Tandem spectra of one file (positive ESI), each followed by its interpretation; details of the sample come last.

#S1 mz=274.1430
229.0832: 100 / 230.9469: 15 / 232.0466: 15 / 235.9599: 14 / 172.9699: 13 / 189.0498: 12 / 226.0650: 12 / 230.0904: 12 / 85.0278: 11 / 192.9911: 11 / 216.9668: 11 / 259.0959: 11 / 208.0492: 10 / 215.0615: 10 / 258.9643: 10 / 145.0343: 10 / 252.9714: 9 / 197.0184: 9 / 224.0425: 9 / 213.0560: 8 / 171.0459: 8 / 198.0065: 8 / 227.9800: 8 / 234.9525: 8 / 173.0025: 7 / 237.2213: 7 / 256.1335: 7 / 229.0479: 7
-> Tentative composition C16H20NO3+. Much of the strong signal is not assigned to this ion. tR 24 s.

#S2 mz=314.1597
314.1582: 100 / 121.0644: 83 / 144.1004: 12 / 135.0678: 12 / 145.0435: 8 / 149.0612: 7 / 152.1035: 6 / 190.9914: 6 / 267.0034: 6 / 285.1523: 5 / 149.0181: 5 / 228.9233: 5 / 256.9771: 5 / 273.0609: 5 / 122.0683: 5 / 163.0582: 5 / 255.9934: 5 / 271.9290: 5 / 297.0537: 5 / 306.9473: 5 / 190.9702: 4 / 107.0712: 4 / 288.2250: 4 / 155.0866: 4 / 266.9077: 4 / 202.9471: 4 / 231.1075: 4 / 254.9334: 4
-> Ion C15H24NO6+, likely [M+H]+ of C15H23NO6; structure open. A better scan would help confirm this. Confidence 0.89. tR 24 s.
Possible structures for C15H23NO6 [M+H]+ (probability): CNCCc1ccc(OC2OC(CO)C(O)C(O)C2O)cc1 (in silico): 17% | not listed: 83%
Peak assignments: 107.0712: C4H11O3+ | 121.0644: C8H9O+ | 144.1004: C7H14NO2+ | 155.0866: C12H11+ | 314.1582: C15H24NO6+ precursor

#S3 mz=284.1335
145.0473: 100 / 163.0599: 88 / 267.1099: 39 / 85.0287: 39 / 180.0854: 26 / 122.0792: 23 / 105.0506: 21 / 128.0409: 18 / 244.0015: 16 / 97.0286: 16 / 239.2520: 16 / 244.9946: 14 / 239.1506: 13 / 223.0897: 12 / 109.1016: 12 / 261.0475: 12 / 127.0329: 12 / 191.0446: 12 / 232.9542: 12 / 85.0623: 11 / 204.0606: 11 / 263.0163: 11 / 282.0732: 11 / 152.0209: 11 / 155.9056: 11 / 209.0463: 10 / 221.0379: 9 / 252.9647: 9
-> Tentative composition C10H22NO8+. A better scan would help confirm this. Much of the strong signal is not assigned to this ion. tR 27 s.

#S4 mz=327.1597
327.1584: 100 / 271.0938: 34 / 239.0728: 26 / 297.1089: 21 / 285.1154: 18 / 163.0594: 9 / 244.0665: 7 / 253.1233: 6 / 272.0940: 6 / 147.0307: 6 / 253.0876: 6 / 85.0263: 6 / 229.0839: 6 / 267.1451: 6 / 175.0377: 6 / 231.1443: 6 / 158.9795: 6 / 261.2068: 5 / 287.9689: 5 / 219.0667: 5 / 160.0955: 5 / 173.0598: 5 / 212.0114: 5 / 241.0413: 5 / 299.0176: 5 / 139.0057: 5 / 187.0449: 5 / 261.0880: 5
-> Ion C20H23O4+, likely [M+H]+ of C20H22O4; structure open. tR 23 s.

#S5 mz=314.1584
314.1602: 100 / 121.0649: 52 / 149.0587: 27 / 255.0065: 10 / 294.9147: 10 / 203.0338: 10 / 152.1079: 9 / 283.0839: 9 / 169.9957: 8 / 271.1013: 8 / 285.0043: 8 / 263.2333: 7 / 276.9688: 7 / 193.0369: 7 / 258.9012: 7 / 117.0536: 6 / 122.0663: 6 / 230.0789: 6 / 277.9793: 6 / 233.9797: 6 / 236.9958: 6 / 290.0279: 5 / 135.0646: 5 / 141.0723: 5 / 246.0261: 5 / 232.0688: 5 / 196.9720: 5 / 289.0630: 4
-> The ion is C15H24NO6+. A better scan would help confirm this. tR 27 s.

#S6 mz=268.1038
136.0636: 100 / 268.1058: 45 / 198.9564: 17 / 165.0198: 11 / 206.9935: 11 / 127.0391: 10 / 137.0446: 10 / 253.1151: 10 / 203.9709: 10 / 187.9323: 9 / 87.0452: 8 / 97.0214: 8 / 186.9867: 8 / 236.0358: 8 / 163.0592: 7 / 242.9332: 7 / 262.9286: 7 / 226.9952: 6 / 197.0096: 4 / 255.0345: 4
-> Tentative composition C10H14N5O4+. Confidence 0.63. tR 24 s.
Possible structures for C10H13N5O4 [M+H]+ (probability): Adenosine, Nc1ncnc2c1ncn2C1OC(CO)C(O)C1O: 22% | not listed: 78%
Peak assignments: 87.0452: C4H7O2+ | 127.0391: C6H7O3+ | 137.0446: C5H5N4O+ | 268.1058: C10H14N5O4+ precursor

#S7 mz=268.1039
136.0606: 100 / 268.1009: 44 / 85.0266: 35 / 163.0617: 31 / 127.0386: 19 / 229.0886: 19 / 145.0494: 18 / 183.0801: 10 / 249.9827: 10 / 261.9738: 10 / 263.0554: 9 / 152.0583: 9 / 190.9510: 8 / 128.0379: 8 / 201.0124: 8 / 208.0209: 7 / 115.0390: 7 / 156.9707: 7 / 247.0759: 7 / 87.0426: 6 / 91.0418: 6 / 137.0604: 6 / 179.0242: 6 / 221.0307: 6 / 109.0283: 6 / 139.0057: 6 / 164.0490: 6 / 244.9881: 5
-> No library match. No confident formula. Mass differences fit C5H8O4 to 136.0606. Small ions: 115.0390 C5H7O3+, 87.0426 C4H7O2+. tR 26 s.

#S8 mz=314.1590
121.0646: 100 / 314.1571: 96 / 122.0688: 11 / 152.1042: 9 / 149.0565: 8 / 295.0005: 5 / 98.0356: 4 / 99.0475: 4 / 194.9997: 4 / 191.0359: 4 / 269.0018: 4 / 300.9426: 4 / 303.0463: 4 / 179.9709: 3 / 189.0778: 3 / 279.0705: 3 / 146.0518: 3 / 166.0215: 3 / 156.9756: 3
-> The ion is C15H24NO6+. A better scan would help confirm this. Confidence 0.95. tR 25 s.
Peak assignments: 121.0646: C8H9O+ | 314.1571: C15H24NO6+ precursor

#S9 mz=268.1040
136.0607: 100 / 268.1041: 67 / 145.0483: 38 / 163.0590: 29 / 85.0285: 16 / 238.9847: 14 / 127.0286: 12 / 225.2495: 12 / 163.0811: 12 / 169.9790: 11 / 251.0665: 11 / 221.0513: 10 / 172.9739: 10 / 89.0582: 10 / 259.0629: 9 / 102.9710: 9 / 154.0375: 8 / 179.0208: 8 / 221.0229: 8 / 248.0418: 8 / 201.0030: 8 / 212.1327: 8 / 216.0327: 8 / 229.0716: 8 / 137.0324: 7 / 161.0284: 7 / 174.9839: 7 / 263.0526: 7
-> Ion C10H14N5O4+, likely [M+H]+ of C10H13N5O4; structure open. Confidence 0.78. tR 25 s.
Peak assignments: 85.0285: C4H5O2+ | 145.0483: C6H9O4+ | 163.0811: C4H11N4O3+ | 268.1041: C10H14N5O4+ precursor

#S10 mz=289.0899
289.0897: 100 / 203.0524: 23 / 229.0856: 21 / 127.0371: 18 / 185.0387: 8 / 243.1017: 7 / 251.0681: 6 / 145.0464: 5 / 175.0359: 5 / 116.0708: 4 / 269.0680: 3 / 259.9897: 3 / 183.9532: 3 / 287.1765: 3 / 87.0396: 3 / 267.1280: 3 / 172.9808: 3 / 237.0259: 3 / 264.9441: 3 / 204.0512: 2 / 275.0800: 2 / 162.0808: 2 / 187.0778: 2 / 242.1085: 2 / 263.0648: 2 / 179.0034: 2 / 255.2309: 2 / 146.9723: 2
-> The ion is C12H17O8+. A better scan would help confirm this. tR 27 s.

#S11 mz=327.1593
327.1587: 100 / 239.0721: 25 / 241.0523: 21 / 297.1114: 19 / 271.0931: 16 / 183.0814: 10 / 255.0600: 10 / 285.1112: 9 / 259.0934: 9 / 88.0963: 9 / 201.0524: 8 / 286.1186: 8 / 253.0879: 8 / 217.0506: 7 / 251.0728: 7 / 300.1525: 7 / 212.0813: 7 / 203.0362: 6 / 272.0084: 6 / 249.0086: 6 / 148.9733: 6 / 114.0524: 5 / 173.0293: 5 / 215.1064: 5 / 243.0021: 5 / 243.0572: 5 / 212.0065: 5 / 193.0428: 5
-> Ion C20H23O4+, likely [M+H]+ of C20H22O4; structure open. tR 26 s.

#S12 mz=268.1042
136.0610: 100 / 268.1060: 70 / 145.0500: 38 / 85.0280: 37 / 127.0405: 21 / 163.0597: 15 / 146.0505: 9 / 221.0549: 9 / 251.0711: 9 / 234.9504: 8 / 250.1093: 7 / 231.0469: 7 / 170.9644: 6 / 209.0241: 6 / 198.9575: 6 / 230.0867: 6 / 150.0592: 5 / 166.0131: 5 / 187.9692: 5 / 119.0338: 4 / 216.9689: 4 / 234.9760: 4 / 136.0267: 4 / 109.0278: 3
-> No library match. No confident formula. Mass differences fit C5H8O4 to 136.0610. tR 27 s.

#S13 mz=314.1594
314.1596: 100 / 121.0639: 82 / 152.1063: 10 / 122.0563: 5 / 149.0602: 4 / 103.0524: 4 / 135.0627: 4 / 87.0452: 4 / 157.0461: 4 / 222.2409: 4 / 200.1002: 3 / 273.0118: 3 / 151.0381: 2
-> Tentative composition C15H24NO6+. Confidence 0.60. tR 26 s.
Possible structures for C15H23NO6 [M+H]+ (probability): COc1ccc(CNCC2OC(CO)C(O)C(O)C2O)cc1: 8% | CNCCc1ccc(OC2OC(CO)C(O)C(O)C2O)cc1 (in silico): 5% | COc1ccc(CNC2C(O)C(CO)OC(OC)C2O)cc1: 4% | not listed: 83%
Peak assignments: 87.0452: C4H7O2+ | 121.0639: C8H9O+ | 149.0602: C9H9O2+ | 152.1063: C9H14NO+ | 314.1596: C15H24NO6+ precursor

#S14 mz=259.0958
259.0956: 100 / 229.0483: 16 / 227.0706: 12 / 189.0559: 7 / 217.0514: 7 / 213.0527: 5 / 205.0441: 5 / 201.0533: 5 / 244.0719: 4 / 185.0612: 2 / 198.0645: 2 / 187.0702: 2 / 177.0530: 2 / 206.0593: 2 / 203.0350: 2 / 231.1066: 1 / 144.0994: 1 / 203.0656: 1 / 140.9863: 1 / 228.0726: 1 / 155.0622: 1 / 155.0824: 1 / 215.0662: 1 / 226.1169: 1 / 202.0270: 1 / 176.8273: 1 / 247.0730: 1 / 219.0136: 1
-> Ion C15H15O4+, likely [M+H]+ of C15H14O4; structure open. Confidence 0.85. tR 21 s.
Possible structures for C15H14O4 [M+H]+ (probability): Xanthoxyletin, COc1c2c(cc3oc(=O)ccc13)OC(C)(C)C=C2: 24% | 5-Methoxyseselin, COc1cc2c(c3oc(=O)ccc13)C=CC(C)(C)O2: 7% | not listed: 69%
Peak assignments: 177.0530: C10H9O3+ | 189.0559: C11H9O3+ | 201.0533: C12H9O3+ | 203.0350: C11H7O4+ | 213.0527: C13H9O3+ | 227.0706: C14H11O3+ | 229.0483: C13H9O4+ | 259.0956: C15H15O4+ precursor

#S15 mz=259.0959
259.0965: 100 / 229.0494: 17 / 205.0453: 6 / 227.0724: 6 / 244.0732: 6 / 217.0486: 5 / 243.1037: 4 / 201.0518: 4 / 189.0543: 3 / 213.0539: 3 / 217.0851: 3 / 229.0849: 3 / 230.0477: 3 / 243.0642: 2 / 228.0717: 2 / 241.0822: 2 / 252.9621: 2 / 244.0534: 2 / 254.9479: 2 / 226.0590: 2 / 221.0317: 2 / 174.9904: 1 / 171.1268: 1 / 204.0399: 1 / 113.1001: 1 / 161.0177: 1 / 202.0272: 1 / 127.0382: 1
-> The ion is C15H15O4+. A better scan would help confirm this. Confidence 0.98. tR 23 s.
Possible structures for C15H14O4 [M+H]+ (probability): 5-Methoxyseselin, COc1cc2c(c3oc(=O)ccc13)C=CC(C)(C)O2: 6% | Alloxanthoxyletin, COc1cc2oc(=O)ccc2c2c1C=CC(C)(C)O2: 4% | Xanthoxyletin, COc1c2c(cc3oc(=O)ccc13)OC(C)(C)C=C2: 4% | not listed: 86%
Peak assignments: 127.0382: C6H7O3+ | 189.0543: C11H9O3+ | 213.0539: C13H9O3+ | 217.0486: C12H9O4+ | 217.0851: C13H13O3+ | 229.0494: C13H9O4+ | 229.0849: C14H13O3+ | 243.0642: C14H11O4+ | 259.0965: C15H15O4+ precursor

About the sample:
Species: Citrus sinensis
Mass spectrometer: maXis 4G
Preparation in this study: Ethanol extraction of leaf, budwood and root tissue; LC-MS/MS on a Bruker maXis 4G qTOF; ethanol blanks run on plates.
Genotype: rootstock Swingle
Setting: orchard grove
Strain: Valencia scion
Health: Sick
Extract: ethanol
Disease rating: 5
Material: Budwood
Title: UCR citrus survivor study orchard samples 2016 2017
